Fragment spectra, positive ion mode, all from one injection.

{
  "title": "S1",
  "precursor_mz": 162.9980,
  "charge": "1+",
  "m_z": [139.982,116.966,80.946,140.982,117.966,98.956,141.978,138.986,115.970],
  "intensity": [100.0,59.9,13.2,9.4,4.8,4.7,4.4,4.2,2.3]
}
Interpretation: Likely inorganic or metal-containing ion. Eluted at 81 s.

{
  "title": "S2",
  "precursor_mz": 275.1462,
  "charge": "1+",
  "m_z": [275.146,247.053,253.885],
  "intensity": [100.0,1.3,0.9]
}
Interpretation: Ion formula probably C11H24NaO6+. Another ion of the same compound would help confirm this. Eluted at 81 s.

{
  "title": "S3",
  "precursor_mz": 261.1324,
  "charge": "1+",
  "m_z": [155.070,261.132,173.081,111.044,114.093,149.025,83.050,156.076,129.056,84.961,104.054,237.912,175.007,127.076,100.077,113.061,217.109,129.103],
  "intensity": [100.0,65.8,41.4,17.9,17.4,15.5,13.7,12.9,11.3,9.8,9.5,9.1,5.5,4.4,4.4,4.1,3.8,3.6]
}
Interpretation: Probably not a sample metabolite as such: magnesium adduct ion, MgC12H19N3O2+. Eluted at 82 s.

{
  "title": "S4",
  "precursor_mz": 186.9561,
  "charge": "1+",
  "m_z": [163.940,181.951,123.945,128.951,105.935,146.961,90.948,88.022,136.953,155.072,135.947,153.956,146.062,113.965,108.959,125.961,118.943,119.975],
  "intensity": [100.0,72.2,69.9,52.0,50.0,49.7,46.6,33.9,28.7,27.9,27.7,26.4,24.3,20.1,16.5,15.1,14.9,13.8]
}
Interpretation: Likely inorganic or metal-containing ion. Eluted at 83 s.

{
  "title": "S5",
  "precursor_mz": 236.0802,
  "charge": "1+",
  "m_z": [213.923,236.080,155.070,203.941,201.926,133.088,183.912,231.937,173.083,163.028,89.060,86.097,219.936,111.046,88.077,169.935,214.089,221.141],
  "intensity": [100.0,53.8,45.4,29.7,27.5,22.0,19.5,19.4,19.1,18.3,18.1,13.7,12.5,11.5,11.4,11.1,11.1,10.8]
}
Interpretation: Low-mass fragments fit 111.046 C6H7O2+, 89.060 C4H9O2+, 88.077 C4H10NO+, 86.097 C5H12N+. Eluted at 84 s.

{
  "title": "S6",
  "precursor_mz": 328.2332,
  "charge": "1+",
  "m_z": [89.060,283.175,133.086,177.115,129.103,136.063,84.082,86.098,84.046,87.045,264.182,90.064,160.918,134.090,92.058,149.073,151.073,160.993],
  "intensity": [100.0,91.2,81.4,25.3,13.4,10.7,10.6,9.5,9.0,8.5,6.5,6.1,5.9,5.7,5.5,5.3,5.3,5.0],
  "ann": ["C4H9O2+","C12H27O7+ (C2H7N lost)","","","","","","","","C4H7O2+","C12H26NO5+ (C2H8O2 lost)","","","","","","",""]
}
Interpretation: Ion formula probably C14H34NO7+. Class: Organooxygen compounds. Eluted at 90 s.

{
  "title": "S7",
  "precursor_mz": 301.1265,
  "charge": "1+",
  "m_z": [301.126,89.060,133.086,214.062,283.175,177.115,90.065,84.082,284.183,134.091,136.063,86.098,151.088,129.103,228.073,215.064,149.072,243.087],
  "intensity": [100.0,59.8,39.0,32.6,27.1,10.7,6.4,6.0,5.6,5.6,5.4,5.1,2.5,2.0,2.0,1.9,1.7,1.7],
  "ann": ["C13H18N4NaO3+ precursor","","","C11H8N3O2+ (C2H10NNaO lost)","","","","C5H10N+","","","","C5H12N+","C8H11N2O+","","","","",""]
}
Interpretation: Likely formula C13H18N4O3 ([M+Na]+, ion C13H18N4NaO3+). Another ion of the same compound would help confirm this. Eluted at 91 s.

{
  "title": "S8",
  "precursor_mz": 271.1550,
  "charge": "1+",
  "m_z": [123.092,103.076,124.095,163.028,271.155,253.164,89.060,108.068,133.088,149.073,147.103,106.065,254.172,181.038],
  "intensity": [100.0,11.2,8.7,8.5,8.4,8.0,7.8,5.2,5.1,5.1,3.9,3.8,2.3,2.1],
  "ann": ["C7H11N2+","","","","C15H19N4O+ precursor","","","","","","","","",""]
}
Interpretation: Likely formula C15H18N4O ([M+H]+, ion C15H19N4O+). Eluted at 92 s.
Candidates for C15H18N4O [M+H]+, with the chance of each: 1,3-bis(5-amino-2-methylphenyl)urea, Cc1ccc(N)cc1NC(=O)Nc1cc(N)ccc1C: 0.34; 1,3-bis(3-amino-4-methylphenyl)urea, Cc1ccc(NC(=O)Nc2ccc(C)c(N)c2)cc1N: 0.12; 1,3-bis(3-amino-2-methylphenyl)urea, Cc1c(N)cccc1NC(=O)Nc1cccc(N)c1C: 0.05; other: 0.49

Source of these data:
Source: Homo sapiens
MS platform: Q Exactive
Study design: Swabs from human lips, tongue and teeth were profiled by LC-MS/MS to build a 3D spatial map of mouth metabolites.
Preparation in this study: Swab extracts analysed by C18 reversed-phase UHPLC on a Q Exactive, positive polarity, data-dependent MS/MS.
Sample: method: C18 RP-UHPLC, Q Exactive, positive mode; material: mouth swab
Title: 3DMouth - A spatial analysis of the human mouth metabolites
